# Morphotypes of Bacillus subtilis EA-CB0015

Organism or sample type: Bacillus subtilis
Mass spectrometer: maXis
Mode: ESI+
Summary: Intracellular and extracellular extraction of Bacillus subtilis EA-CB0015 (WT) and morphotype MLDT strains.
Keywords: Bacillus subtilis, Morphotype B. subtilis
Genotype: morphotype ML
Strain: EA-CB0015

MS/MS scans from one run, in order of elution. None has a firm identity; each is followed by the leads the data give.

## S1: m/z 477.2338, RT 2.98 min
110.074:8%; 129.104:6% C6H13N2O+; 141.107:7%; 159.081:6% C11H11O+; 166.085:9%; 185.093:28% C8H13N2O3+; 187.108:19% C8H15N2O3+; 188.071:6% C11H10NO2+; 215.101:7% C4H15N4O6+; 217.131:7% C8H17N4O3+; 263.137:100%; 264.139:15%; 301.130:5%; 378.170:7%
Result: C23H33N4O7+; most likely C23H32N4O7 as [M+H]+. No structure assigned. Confidence 0.71.
Chance of each structure for C23H32N4O7 [M+H]+: CC(C)C(NC(=O)C(N)CC(=O)O)C(=O)N1CCCC1C(=O)NC(Cc1ccccc1)C(=O)O (in silico): 0.06 | CC(C)C(N)C(=O)NC(CC(=O)O)C(=O)N1CCCC1C(=O)NC(Cc1ccccc1)C(=O)O (in silico): 0.06 | not listed: 0.88

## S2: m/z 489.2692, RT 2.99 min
98.064:8%; 120.080:14% C8H10N+; 129.102:14% C6H13N2O+; 136.077:81% C8H10NO+; 166.097:8% C8H12N3O+; 217.121:8%; 229.154:100% C11H21N2O3+; 230.158:19%; 233.127:30% C13H17N2O2+; 261.121:12% C9H17N4O5+; 284.134:8%; 326.207:41% C16H28N3O4+; 327.160:9% C20H23O4+; 327.211:11%
Result: Ion formula probably C25H37N4O6+. Confidence 0.56.
Chance of each structure for C25H36N4O6 [M+H]+: CC(C)CC(NC(=O)C1CCCN1C(=O)C1CCCN1C(=O)C(N)Cc1ccc(O)cc1)C(=O)O (in silico): 0.11 | not listed: 0.89

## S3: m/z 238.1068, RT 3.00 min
103.053:18%; 120.081:100% C8H10N+; 121.083:16%; 192.101:3%
Result: C12H16NO4+; most likely C12H15NO4 as [M+H]+. No structure assigned. This scan alone may not settle the call. Confidence 0.89.
